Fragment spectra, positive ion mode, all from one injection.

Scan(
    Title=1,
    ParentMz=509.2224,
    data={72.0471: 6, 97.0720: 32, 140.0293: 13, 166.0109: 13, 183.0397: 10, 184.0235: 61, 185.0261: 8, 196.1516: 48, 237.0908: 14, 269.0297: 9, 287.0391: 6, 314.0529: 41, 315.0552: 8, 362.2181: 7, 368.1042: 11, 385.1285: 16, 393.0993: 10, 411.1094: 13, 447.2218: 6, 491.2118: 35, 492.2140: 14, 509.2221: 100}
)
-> Precursor loses H2O to 491.2118. RT 169 s.

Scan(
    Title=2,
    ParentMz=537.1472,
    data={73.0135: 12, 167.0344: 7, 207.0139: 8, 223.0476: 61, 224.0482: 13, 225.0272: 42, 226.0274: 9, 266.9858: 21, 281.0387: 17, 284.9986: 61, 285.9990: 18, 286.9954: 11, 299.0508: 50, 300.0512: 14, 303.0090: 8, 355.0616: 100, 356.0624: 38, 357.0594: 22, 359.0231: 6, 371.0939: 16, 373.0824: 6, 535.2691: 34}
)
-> Best ion formula, uncertain: C26H26ClN6O3S+. Another ion of the same compound would help confirm this. Confidence 0.55. RT 300 s.
Peak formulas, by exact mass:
357.0594 C22H13O3S+ (loss of C4H13ClN6)
299.0508 C14H16ClO3S+
284.9986 C13H6ClN4S+

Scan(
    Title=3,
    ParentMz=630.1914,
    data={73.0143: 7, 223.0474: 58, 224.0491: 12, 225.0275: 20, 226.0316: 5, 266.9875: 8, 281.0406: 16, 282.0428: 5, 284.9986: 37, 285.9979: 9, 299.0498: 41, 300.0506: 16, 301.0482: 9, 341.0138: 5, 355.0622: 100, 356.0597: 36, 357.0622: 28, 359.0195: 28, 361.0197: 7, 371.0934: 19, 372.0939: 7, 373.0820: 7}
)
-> Tentative formulas, best first: C27H33N3NaO13+ 0.09. RT 389 s.

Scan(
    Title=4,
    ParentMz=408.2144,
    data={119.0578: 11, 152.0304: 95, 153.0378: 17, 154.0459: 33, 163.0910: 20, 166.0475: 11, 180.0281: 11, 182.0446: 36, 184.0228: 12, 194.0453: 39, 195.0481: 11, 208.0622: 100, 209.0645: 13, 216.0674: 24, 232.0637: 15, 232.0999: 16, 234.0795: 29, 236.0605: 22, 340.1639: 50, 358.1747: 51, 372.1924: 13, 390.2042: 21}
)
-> Precursor loses H2O to 390.2042, 2 H2O to 372.1924. RT 40 s.

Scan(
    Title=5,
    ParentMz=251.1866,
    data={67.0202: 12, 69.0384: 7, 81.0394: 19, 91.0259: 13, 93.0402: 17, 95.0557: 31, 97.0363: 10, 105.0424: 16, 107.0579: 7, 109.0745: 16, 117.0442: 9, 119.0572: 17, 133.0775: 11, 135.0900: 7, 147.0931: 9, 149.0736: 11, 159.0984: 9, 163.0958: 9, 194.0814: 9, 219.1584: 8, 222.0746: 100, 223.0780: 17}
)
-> No confident match or formula. RT 26 s.

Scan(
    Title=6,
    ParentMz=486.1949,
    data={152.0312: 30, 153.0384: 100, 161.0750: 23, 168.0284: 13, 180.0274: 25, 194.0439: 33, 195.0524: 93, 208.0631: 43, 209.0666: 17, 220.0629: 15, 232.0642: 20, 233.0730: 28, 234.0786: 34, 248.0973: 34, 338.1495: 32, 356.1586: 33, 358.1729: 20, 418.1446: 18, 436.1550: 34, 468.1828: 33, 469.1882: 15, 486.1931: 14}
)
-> Precursor loses H2O to 468.1828. RT 29 s.

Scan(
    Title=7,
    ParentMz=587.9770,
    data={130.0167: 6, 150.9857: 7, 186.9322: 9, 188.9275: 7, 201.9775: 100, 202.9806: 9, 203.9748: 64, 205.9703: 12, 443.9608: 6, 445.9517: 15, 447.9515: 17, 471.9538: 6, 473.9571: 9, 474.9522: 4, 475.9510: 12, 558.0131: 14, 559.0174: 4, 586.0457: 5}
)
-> Reads as inorganic or metal-containing ion. Confidence 0.80. RT 175 s.

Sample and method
Source: Lyngbya sp.
Acquired on: impact HD
Material: cyanobacterial biomass
Latitude and longitude as deposited: 10.41 S, 150.63 E
Extract: dichloromethane-methanol (2:1)
Setting: Papua New Guinea
Shrimp association: shrimp
Project: Moorena bouillonii extracts
Tags: Cyanobacterium, Moorena bouillonii
Repository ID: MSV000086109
